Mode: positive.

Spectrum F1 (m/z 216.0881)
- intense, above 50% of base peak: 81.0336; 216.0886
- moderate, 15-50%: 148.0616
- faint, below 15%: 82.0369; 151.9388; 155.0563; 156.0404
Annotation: [M+H]+ of C10H9N5O; probably kinetin, c1coc(CNc2[nH]cnc3ncnc2-3)c1 or a near isomer. Eluted at 1.0 min.
Ranked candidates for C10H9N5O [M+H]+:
  kinetin, c1coc(CNc2[nH]cnc3ncnc2-3)c1 (0.36)
  N-(furan-2-ylmethyl)-1H-pyrazolo[5,4-d]pyrimidin-4-amine, c1coc(CN=c2ncnc3[nH][nH]cc2-3)c1 (0.04)
  3-(furan-2-ylmethyl)-7H-purin-6-imine, N=c1ncn(Cc2ccco2)c2nc[nH]c12 (0.04)
  something else (0.56)
Peak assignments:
  81.0336 C5H5O+
  148.0616 C6H6N5+ loss of C4H4O
  216.0886 C10H10N5O+ precursor

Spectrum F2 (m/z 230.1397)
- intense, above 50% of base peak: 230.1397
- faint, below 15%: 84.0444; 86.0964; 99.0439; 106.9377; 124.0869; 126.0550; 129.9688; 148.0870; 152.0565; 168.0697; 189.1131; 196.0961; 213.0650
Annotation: Composition C12H16N5+; not identified further. This scan alone may not settle the call. Eluted at 1.0 min.

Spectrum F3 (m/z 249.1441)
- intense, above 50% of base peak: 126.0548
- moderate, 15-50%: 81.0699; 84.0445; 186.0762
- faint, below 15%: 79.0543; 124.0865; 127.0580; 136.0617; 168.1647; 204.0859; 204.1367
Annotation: Formula candidates: C10H21N2O5+ (score 0.56, explains 71%). Under C10H21N2O5+: peaks explained: 204.0859 C8H14NO5+, 186.0762 C8H12NO4+, 126.0548 C6H8NO2+, 84.0445 C4H6NO+, 81.0699 C6H9+, 79.0543 C6H7+. Eluted at 1.0 min.

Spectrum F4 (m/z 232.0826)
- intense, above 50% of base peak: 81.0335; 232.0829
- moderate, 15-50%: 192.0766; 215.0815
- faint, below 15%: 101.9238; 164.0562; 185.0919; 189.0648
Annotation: Tentatively N2-(Furan-2-yl)methyl-guanine, O=c1[nH]c(NCc2ccco2)nc2nc[nH]c12 or a related isomer (C10H9N5O2, [M+H]+). Eluted at 1.0 min.
Ranked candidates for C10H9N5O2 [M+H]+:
  N2-(Furan-2-yl)methyl-guanine, O=c1[nH]c(NCc2ccco2)nc2nc[nH]c12 (0.50)
  6-(furan-2-ylmethoxy)-7H-purin-2-amine, Nc1nc(OCc2ccco2)c2[nH]cnc2n1 (0.19)
  6-(furan-2-ylmethylamino)-7,9-dihydropurin-8-one, O=c1[nH]c2ncnc(NCc3ccco3)c2[nH]1 (0.03)
  2-amino-9-(furan-2-ylmethyl)-1H-purin-6-one, Nc1nc2c(ncn2Cc2ccco2)c(=O)[nH]1 (0.03)
  something else (0.25)
Peak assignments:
  81.0335 C5H5O+
  164.0562 C6H6N5O+ loss of C4H4O
  192.0766 C9H10N3O2+ loss of CN2
  232.0829 C10H10N5O2+ precursor

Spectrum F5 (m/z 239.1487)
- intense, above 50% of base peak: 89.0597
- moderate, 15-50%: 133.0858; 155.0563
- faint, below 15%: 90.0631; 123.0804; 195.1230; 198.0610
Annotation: [M+H]+ of C10H22O6; best candidate, uncertain: pentaethylene glycol, OCCOCCOCCOCCOCCO. Eluted at 1.0 min.
Ranked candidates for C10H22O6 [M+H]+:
  pentaethylene glycol, OCCOCCOCCOCCOCCO (0.66)
  something else (0.34)
Peak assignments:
  89.0597 C4H9O2+
  123.0804 C8H11O+
  133.0858 C6H13O3+
  195.1230 C8H19O5+ loss of C2H4O

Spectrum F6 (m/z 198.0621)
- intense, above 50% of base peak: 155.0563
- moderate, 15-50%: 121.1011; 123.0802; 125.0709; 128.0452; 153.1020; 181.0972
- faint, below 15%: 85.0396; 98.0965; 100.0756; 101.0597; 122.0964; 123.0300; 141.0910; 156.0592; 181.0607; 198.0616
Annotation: Losses from the precursor: HNCO to 155.0563. Low-mass fragments fit 125.0709 C6H9N2O+. Eluted at 1.0 min.

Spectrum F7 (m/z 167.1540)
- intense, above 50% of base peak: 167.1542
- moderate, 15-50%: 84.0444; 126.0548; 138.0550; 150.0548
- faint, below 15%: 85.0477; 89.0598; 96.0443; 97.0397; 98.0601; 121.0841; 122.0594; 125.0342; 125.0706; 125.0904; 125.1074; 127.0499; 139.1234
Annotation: Best ion formula, uncertain: C10H19N2+. This ion alone may not settle the call. Some main peaks are unassigned, so the spectrum may be mixed. Eluted at 1.2 min.

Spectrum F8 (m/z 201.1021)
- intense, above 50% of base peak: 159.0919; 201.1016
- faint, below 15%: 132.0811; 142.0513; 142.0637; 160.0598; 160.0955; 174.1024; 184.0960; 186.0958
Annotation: Likely formula C12H12N2O ([M+H]+, ion C12H13N2O+). This scan alone may not settle the call. Eluted at 1.2 min.
Ranked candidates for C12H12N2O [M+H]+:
  1-(5-methyl-1-phenylpyrazol-4-yl)ethanone, CC(=O)c1cnn(-c2ccccc2)c1C (0.15)
  1-(5-methyl-2-phenyl-1H-imidazol-4-yl)ethanone, CC(=O)c1nc(-c2ccccc2)[nH]c1C (0.04)
  something else (0.81)
Peak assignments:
  132.0811 C9H10N+ loss of C3H3NO
  159.0919 C10H11N2+ loss of C2H2O
  201.1016 C12H13N2O+ precursor

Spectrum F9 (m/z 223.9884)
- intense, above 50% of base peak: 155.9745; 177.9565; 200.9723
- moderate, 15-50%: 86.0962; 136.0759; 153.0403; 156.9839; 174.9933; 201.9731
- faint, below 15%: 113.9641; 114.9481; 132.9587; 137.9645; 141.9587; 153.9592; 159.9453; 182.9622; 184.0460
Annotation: Likely inorganic or metal-containing ion. Eluted at 1.2 min.

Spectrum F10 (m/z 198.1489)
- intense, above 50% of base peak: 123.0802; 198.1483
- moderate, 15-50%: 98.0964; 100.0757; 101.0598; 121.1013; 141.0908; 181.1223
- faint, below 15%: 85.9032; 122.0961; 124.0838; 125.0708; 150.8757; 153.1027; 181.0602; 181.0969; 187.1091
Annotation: Likely formula C11H19NO2 ([M+H]+, ion C11H20NO2+). Eluted at 1.3 min.
Peak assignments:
  98.0964 C6H12N+
  100.0757 C5H10NO+ loss of C6H10O
  101.0598 C5H9O2+ loss of C6H11N
  121.1013 C9H13+ loss of C2H7NO2
  122.0961 C8H12N+ loss of C3H8O2
  123.0802 C8H11O+ loss of C3H9NO
  141.0908 C8H13O2+ loss of C3H7N
  181.1223 C11H17O2+ loss of NH3
  198.1483 C11H20NO2+ precursor

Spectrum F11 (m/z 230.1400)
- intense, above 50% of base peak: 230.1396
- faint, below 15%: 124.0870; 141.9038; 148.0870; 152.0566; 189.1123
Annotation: Best ion formula, uncertain: C12H16N5+. This scan alone may not settle the call. Eluted at 1.4 min.

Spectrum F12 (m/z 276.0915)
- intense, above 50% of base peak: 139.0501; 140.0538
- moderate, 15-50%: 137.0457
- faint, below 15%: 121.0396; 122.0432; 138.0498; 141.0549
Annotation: Low-mass fragments fit 137.0457 C5H5N4O+. Eluted at 1.5 min.

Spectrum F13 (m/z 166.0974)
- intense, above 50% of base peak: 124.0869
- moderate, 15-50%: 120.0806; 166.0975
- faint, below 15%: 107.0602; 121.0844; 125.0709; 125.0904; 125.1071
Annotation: Likely formula C8H11N3O ([M+H]+, ion C8H12N3O+). Eluted at 1.6 min.
Peak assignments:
  107.0602 C6H7N2+ loss of C2H5NO
  124.0869 C6H10N3+ loss of C2H2O
  125.0709 C6H9N2O+ loss of C2H3N
  166.0975 C8H12N3O+ precursor

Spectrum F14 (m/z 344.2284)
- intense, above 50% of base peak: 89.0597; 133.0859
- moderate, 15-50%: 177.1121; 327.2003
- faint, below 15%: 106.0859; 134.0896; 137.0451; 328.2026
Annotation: [M+NH4]+ of C14H30O8; best candidate, uncertain: heptaethylene glycol, OCCOCCOCCOCCOCCOCCOCCO. Eluted at 1.6 min.
Ranked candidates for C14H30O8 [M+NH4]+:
  heptaethylene glycol, OCCOCCOCCOCCOCCOCCOCCO (0.66)
  something else (0.34)
Peak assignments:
  89.0597 C4H9O2+
  133.0859 C6H13O3+
  137.0451 C4H9O5+
  177.1121 C8H17O4+
  327.2003 C14H31O8+ loss of NH3

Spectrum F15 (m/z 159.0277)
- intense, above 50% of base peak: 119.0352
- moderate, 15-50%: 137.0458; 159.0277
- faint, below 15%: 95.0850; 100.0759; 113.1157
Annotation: Best ion formula, uncertain: C5H4N4NaO+. This ion alone may not settle the call. Eluted at 1.8 min.
Peak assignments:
  119.0352 C5H3N4+ loss of HNaO
  159.0277 C5H4N4NaO+ precursor

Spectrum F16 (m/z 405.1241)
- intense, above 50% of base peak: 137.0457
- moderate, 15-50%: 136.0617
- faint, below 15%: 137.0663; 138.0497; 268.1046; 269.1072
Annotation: Low-mass fragments fit 137.0457 C5H5N4O+, 136.0617 C5H6N5+. Eluted at 1.8 min.

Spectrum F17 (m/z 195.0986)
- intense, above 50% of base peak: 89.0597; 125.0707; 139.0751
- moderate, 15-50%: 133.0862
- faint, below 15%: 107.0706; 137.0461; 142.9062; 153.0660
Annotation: Best ion formula, uncertain: C7H11N6O+. This ion alone may not settle the call. Eluted at 1.8 min.

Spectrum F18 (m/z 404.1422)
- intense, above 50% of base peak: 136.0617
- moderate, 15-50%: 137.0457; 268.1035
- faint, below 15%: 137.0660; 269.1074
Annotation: Low-mass fragments fit 137.0457 C5H5N4O+, 136.0617 C5H6N5+. Formula candidates: C15H26N5O4S2+ (score 0.19, explains 92%); C15H18N9O5+ (score 0.19, explains 83%). Eluted at 1.9 min.

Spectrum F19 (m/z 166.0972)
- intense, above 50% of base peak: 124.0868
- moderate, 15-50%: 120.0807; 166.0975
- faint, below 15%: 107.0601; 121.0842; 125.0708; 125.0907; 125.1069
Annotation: Likely formula C8H11N3O ([M+H]+, ion C8H12N3O+). Eluted at 1.9 min.
Peak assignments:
  124.0868 C6H10N3+ loss of C2H2O
  125.0708 C6H9N2O+ loss of C2H3N
  166.0975 C8H12N3O+ precursor

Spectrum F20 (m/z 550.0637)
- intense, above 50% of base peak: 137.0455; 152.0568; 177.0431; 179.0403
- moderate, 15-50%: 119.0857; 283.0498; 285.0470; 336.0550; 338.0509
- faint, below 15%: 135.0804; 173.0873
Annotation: Low-mass fragments fit 137.0455 C5H5N4O+, 135.0804 C9H11O+, 119.0857 C9H11+. Eluted at 2.0 min.

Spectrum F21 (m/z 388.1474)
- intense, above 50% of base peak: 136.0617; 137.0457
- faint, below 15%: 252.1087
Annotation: Low-mass fragments fit 137.0457 C5H5N4O+, 136.0617 C5H6N5+. Formula candidates: C15H26N5O3S2+ (score 0.30, explains 100%). Eluted at 2.1 min.

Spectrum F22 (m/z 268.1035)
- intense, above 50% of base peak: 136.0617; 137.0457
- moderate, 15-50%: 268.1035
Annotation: Tentatively Adenosine, Nc1ncnc2c1ncn2C1OC(CO)C(O)C1O or a related isomer (C10H13N5O4, [M+H]+). Eluted at 2.1 min.
Ranked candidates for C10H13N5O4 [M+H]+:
  Adenosine, Nc1ncnc2c1ncn2C1OC(CO)C(O)C1O (0.48)
  2-(hydroxymethyl)-5-(2-imino-1H-purin-9-yl)oxolane-3,4-diol, N=c1nc2c(c[nH]1)ncn2C1OC(CO)C(O)C1O (0.05)
  2-(6-aminopurin-9-yl)-5-methoxyoxolane-3,4-diol, COC1OC(n2cnc3c(N)ncnc32)C(O)C1O (0.04)
  something else (0.43)
Peak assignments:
  136.0617 C5H6N5+
  137.0457 C5H5N4O+
  268.1035 C10H14N5O4+ precursor

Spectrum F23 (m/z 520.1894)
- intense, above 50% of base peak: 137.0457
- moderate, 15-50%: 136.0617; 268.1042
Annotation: Low-mass fragments fit 137.0457 C5H5N4O+, 136.0617 C5H6N5+. Formula candidates: C19H30N5O12+ (score 0.14, explains 100%). Eluted at 2.3 min.

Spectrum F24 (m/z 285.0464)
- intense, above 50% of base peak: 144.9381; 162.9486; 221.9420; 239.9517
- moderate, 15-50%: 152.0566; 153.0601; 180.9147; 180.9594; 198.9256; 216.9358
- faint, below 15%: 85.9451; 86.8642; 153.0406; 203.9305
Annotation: Likely inorganic or metal-containing ion. Eluted at 2.5 min.

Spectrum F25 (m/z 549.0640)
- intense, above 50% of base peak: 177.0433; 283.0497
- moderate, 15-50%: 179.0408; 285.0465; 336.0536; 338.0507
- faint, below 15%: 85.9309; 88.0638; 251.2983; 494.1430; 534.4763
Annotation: Formula candidates: C14H23N4O15P2+ (score 0.12, explains 79%). Eluted at 2.5 min.

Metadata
Sample origin: Homo sapiens
Acquired on: Q Exactive
Study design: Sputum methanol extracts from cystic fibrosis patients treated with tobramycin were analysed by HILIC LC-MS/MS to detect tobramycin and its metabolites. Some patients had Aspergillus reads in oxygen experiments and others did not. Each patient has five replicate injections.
This injection: method: HILIC positive DDA Q Exactive; extract: methanol, then water/methanol 4:1; clinical group: cystic fibrosis; treatment: tobramycin; material: sputum
Dataset: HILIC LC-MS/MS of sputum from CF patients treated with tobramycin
Tags: Cystic fibrosis, HILIC, Sputum
Repository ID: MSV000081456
